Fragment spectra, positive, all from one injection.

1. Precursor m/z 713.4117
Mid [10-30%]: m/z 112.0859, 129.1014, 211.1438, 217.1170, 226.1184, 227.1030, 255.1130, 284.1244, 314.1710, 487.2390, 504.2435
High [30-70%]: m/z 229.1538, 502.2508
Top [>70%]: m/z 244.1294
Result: Tentative composition C32H57N8O10+. Another ion of the same compound would help confirm this. Confidence 0.68. tR 4.0 min.
Peak formulas, by exact mass: 502.2508 C21H36N5O9+; 229.1538 C11H21N2O3+; 226.1184 C10H16N3O3+; 211.1438 C11H19N2O2+; 129.1014 C6H13N2O+; 112.0859 C5H10N3+

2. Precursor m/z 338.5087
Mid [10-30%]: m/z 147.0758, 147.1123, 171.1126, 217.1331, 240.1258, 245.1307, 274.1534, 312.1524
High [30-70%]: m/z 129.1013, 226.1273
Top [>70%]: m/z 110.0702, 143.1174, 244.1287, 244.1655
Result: No confident match or formula. tR 3.7 min.

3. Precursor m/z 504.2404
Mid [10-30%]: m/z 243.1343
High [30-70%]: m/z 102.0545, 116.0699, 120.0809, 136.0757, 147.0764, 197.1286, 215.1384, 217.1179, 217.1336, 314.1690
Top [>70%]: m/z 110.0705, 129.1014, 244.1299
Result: Low-mass fragments fit 116.0699 C5H10NO2+, 102.0545 C4H8NO2+. tR 4.0 min.

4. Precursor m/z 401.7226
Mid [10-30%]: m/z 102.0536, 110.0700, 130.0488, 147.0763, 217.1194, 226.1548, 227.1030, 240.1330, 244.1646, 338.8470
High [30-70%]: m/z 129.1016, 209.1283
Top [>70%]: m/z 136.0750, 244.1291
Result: Low-mass fragments fit 102.0536 C4H8NO2+. tR 3.7 min.

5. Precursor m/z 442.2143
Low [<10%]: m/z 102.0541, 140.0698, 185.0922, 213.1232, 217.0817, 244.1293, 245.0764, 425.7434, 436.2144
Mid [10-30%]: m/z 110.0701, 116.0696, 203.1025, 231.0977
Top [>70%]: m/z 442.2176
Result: Low-mass fragments fit 116.0696 C5H10NO2+, 102.0541 C4H8NO2+. Formula candidates: C24H32N3O3S+ (86% of fragment height). tR 4.2 min.

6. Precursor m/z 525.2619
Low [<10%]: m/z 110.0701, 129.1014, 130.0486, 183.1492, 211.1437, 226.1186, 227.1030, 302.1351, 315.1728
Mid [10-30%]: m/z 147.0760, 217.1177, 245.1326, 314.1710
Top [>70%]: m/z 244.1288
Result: Tentative composition C23H37N6O8+. Confidence 0.53. tR 4.0 min.
Peak formulas, by exact mass: 244.1288 C10H18N3O4+; 211.1437 C11H19N2O2+; 147.0760 C5H11N2O3+; 130.0486 C5H8NO3+; 129.1014 C6H13N2O+; 110.0701 C5H8N3+

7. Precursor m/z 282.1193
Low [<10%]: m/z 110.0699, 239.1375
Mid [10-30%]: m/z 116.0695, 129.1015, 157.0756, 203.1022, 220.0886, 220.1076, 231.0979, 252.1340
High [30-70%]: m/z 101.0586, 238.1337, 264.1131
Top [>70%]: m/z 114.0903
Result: Low-mass fragments fit 116.0695 C5H10NO2+. tR 3.9 min.

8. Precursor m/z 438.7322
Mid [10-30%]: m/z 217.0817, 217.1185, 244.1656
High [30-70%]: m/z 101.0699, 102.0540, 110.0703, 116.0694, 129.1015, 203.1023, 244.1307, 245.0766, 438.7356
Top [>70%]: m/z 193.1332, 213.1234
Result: Low-mass fragments fit 116.0694 C5H10NO2+, 102.0540 C4H8NO2+, 101.0699 C4H9N2O+. tR 4.0 min.

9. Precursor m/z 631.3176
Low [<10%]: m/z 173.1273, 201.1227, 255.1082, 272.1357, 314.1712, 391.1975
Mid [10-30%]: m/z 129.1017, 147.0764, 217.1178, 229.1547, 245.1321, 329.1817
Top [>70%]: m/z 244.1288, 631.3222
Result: Formula candidates: C33H47N2O10+ (100% of fragment height); C28H47N4O12+ (100% of fragment height). tR 4.1 min.

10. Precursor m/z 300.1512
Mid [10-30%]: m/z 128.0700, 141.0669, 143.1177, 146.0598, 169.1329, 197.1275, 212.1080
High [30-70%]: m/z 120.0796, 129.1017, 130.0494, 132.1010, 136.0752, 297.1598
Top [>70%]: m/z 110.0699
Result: Unknown. tR 3.8 min.

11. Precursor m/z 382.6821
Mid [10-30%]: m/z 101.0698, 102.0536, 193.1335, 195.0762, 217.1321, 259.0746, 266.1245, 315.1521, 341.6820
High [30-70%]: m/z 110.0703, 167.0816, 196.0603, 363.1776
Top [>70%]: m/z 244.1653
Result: Low-mass fragments fit 102.0536 C4H8NO2+, 101.0698 C4H9N2O+. tR 3.7 min.

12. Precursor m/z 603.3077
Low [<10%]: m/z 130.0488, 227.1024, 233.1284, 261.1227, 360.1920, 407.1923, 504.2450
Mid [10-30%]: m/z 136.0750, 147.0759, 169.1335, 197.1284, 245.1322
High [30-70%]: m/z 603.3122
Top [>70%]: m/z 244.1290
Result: [M+H]+ of C29H42N6O8; probably CC(C)C(N)C(=O)N1CCCC1C(=O)NC(Cc1ccc(O)cc1)C(=O)N1CCCC1C(=O)NC(CCC(N)=O)C(=O)O or a near isomer. Likely class: Polypeptides. Confidence 0.78. tR 3.7 min.
Chance of each structure for C29H42N6O8 [M+H]+: 78% CC(C)C(N)C(=O)N1CCCC1C(=O)NC(Cc1ccc(O)cc1)C(=O)N1CCCC1C(=O)NC(CCC(N)=O)C(=O)O; 22% something else
Peak formulas, by exact mass: 603.3122 C29H43N6O8+ (precursor); 504.2450 C24H34N5O7+ (C5H9NO lost); 261.1227 C14H17N2O3+; 197.1284 C10H17N2O2+; 169.1335 C9H17N2O+; 147.0759 C5H11N2O3+; 136.0750 C8H10NO+

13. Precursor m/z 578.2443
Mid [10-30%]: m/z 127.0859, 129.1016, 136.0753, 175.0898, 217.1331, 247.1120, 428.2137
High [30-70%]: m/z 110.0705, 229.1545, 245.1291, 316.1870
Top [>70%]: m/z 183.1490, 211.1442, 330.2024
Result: No annotation. tR 4.3 min.

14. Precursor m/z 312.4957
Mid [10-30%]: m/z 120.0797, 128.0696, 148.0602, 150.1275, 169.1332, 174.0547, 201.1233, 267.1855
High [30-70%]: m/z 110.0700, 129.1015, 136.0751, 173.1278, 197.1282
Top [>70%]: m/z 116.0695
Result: Unknown. tR 3.6 min.

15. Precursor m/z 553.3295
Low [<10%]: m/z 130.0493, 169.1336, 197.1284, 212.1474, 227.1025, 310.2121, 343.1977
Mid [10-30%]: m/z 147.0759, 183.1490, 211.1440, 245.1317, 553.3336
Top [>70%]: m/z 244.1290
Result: [M+H]+ of C26H44N6O7; a weak lead is CC(C)CC(N)C(=O)N1CCCC1C(=O)NC(C(=O)N1CCCC1C(=O)NC(CCC(N)=O)C(=O)O)C(C)C or something close to it. Confidence 0.54. tR 4.2 min.
Chance of each structure for C26H44N6O7 [M+H]+: 54% CC(C)CC(N)C(=O)N1CCCC1C(=O)NC(C(=O)N1CCCC1C(=O)NC(CCC(N)=O)C(=O)O)C(C)C; 7% CCC(C)C(N)C(=O)N1CCCC1C(=O)NC(C(=O)N1CCCC1C(=O)NC(CCC(N)=O)C(=O)O)C(C)C (in silico); 39% something else
Peak formulas, by exact mass: 553.3336 C26H45N6O7+ (precursor); 211.1440 C11H19N2O2+; 183.1490 C10H19N2O+; 147.0759 C5H11N2O3+

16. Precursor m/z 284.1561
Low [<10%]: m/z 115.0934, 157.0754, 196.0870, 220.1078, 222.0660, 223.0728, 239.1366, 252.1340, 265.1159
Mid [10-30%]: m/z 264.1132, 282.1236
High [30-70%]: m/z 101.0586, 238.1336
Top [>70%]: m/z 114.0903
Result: Likely calcium adduct ion: CaC16H24N2+. Confidence 0.58. tR 3.9 min.

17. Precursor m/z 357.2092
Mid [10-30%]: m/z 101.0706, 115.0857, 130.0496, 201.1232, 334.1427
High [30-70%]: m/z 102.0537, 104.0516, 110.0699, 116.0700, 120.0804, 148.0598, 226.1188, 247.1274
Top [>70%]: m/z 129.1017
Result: Likely formula C16H28N4O5 ([M+H]+, ion C16H29N4O5+). This scan alone may not settle the call. Confidence 0.85. tR 4.0 min.
Chance of each structure for C16H28N4O5 [M+H]+: 14% Pro-Gln-Ile, CCC(C)C(NC(=O)C(CCC(N)=O)NC(=O)C1CCCN1)C(=O)O; 86% something else
Peak formulas, by exact mass: 247.1274 C10H19N2O5+; 201.1232 C9H17N2O3+; 148.0598 C5H10NO4+; 130.0496 C5H8NO3+; 129.1017 C6H13N2O+; 116.0700 C5H10NO2+; 115.0857 C5H11N2O+; 110.0699 C5H8N3+; 102.0537 C4H8NO2+; 101.0706 C4H9N2O+

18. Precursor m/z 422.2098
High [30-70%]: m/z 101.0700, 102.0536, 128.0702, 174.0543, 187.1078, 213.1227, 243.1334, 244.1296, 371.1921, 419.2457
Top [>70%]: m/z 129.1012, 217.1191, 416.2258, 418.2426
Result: Low-mass fragments fit 102.0536 C4H8NO2+, 101.0700 C4H9N2O+. tR 3.8 min.

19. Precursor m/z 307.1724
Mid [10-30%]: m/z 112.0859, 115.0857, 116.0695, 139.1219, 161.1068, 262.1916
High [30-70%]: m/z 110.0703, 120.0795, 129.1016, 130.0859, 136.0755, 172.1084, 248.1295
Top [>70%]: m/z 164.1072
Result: Likely formula C15H22N4O3 ([M+H]+, ion C15H23N4O3+). This scan alone may not settle the call. Confidence 0.83. tR 4.1 min.
Chance of each structure for C15H22N4O3 [M+H]+: 47% COC(=O)C(CCCN=C(N)N)NC(=O)Cc1ccccc1; 53% something else
Peak formulas, by exact mass: 248.1295 C14H18NO3+ (CH5N3 lost); 164.1072 C10H14NO+; 161.1068 C10H13N2+; 139.1219 C8H15N2+; 136.0755 C8H10NO+; 130.0859 C6H12NO2+; 129.1016 C6H13N2O+; 116.0695 C5H10NO2+; 115.0857 C5H11N2O+; 112.0859 C5H10N3+; 110.0703 C5H8N3+

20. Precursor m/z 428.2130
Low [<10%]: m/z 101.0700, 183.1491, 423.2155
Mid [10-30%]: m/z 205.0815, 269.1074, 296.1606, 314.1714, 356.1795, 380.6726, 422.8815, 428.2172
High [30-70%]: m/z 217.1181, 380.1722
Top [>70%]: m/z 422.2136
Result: Low-mass fragments fit 101.0700 C4H9N2O+. tR 3.9 min.

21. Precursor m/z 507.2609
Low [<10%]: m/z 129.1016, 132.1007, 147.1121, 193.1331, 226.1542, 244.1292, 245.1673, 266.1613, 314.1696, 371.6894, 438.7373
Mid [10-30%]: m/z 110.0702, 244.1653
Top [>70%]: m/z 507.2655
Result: No confident match or formula. tR 3.7 min.

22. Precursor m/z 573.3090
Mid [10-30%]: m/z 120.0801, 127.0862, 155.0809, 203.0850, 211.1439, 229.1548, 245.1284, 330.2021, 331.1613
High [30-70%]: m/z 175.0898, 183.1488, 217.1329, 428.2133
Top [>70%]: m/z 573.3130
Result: Likely formula C27H40N8O6 ([M+H]+, ion C27H41N8O6+). Likely class: Polypeptides. This scan alone may not settle the call. Confidence 0.86. tR 4.2 min.
Peak formulas, by exact mass: 573.3130 C27H41N8O6+ (precursor); 217.1329 C13H17N2O+; 211.1439 C11H19N2O2+; 203.0850 C16H11+; 183.1488 C10H19N2O+; 155.0809 C7H11N2O2+; 127.0862 C6H11N2O+

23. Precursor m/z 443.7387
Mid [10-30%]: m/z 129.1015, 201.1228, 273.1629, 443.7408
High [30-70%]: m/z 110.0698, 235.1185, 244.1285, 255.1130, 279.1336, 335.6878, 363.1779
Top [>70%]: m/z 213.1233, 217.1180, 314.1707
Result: Unassigned. tR 3.8 min.

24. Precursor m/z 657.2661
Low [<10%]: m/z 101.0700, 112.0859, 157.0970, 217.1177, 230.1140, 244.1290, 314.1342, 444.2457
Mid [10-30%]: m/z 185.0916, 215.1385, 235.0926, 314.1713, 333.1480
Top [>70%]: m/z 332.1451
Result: Likely formula C27H40N6O13 ([M+H]+, ion C27H41N6O13+). Confidence 0.86. tR 3.8 min.
Chance of each structure for C27H40N6O13 [M+H]+: 14% CC(C)C(NC(=O)C(CC(=O)O)NC(=O)C1CCC(=O)N1)C(=O)N1CCCC1C(=O)NC(CO)C(=O)NC(CCC(=O)O)C(=O)O (in silico); 86% something else
Peak formulas, by exact mass: 215.1385 C10H19N2O3+; 185.0916 C8H13N2O3+; 157.0970 C7H13N2O2+; 112.0859 C5H10N3+; 101.0700 C4H9N2O+

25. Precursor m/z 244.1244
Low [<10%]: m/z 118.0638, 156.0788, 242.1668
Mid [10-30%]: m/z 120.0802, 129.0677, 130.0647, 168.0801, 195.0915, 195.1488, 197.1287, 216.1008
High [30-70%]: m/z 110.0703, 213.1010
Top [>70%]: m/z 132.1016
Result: Composition C5H18N5O6+; not identified further. May be an in-source fragment. Some main peaks are unassigned, so the spectrum may be mixed. tR 4.1 min.

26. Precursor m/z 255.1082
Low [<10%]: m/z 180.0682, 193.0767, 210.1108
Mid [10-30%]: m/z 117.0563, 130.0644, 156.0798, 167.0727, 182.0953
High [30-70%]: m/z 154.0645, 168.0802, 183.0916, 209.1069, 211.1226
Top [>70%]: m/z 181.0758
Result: Likely formula C15H14N2O2 ([M+H]+, ion C15H15N2O2+). Confidence 0.77. tR 3.8 min.
Peak formulas, by exact mass: 211.1226 C14H15N2+ (CO2 lost); 209.1069 C14H13N2+ (CH2O2 lost); 193.0767 C13H9N2+ (C2H6O2 lost); 183.0916 C12H11N2+ (C3H4O2 lost); 182.0953 C13H12N+ (C2H3NO2 lost); 181.0758 C12H9N2+ (C3H6O2 lost); 168.0802 C12H10N+ (C3H5NO2 lost); 156.0798 C11H10N+ (C4H5NO2 lost); 154.0645 C11H8N+; 130.0644 C9H8N+

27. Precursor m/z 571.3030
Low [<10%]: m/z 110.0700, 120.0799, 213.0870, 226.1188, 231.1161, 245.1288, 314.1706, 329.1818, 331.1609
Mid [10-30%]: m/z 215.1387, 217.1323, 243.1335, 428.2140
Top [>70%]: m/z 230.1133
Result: [M+H]+ of C25H42N6O9; a weak lead is CCC(C)C(NC(=O)C(N)CCC(=O)O)C(=O)NC(C(=O)N1CCCC1C(=O)NC(CC(N)=O)C(=O)O)C(C)C or something close to it. Confidence 0.51. tR 3.7 min.
Chance of each structure for C25H42N6O9 [M+H]+: 13% CCC(C)C(NC(=O)C(N)CCC(=O)O)C(=O)NC(C(=O)N1CCCC1C(=O)NC(CC(N)=O)C(=O)O)C(C)C; 87% something else
Peak formulas, by exact mass: 230.1133 C9H16N3O4+; 217.1323 C13H17N2O+; 215.1387 C10H19N2O3+; 110.0700 C5H8N3+

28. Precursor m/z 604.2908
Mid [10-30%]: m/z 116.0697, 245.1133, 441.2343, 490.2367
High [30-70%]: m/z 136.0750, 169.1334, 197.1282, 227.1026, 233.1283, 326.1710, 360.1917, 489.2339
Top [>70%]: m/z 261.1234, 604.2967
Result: [M+H]+ of C29H41N5O9; probably beta-casochemotide-1, CC(C)C(NC(=O)C1CCCN1C(=O)C(N)Cc1ccc(O)cc1)C(=O)NC(CCC(=O)O)C(=O)N1CCCC1C(=O)O or a near isomer. Likely class: Polypeptides. Confidence 0.74. tR 4.0 min.
Chance of each structure for C29H41N5O9 [M+H]+: 74% beta-casochemotide-1, CC(C)C(NC(=O)C1CCCN1C(=O)C(N)Cc1ccc(O)cc1)C(=O)NC(CCC(=O)O)C(=O)N1CCCC1C(=O)O; 26% something else
Peak formulas, by exact mass: 604.2967 C29H42N5O9+ (precursor); 489.2339 C24H33N4O7+; 233.1283 C13H17N2O2+; 227.1026 C10H15N2O4+; 197.1282 C10H17N2O2+; 169.1334 C9H17N2O+; 136.0750 C8H10NO+; 116.0697 C5H10NO2+

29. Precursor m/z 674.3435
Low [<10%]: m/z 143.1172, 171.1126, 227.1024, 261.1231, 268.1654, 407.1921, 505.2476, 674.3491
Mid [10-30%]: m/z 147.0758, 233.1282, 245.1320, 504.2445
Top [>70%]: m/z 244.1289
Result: [M+H]+ of C32H47N7O9; a weak lead is CC(N)C(=O)NC(C(=O)N1CCCC1C(=O)NC(Cc1ccc(O)cc1)C(=O)N1CCCC1C(=O)NC(CCC(N)=O)C(=O)O)C(C)C or something close to it. Confidence 0.52. tR 3.9 min.
Chance of each structure for C32H47N7O9 [M+H]+: 52% CC(N)C(=O)NC(C(=O)N1CCCC1C(=O)NC(Cc1ccc(O)cc1)C(=O)N1CCCC1C(=O)NC(CCC(N)=O)C(=O)O)C(C)C; 48% something else
Peak formulas, by exact mass: 674.3491 C32H48N7O9+ (precursor); 233.1282 C13H17N2O2+; 147.0758 C5H11N2O3+

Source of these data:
Organism or sample type: Photorhabdus or Xenorhabdus
MS platform: impact
Preparation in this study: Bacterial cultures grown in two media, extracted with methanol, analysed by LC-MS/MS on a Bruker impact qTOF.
Method: Bruker impact qTOF LC-MS/MS
Material: bacterial culture extract
Extract: methanol
Title: PhotoXeno Thai screen
Keywords: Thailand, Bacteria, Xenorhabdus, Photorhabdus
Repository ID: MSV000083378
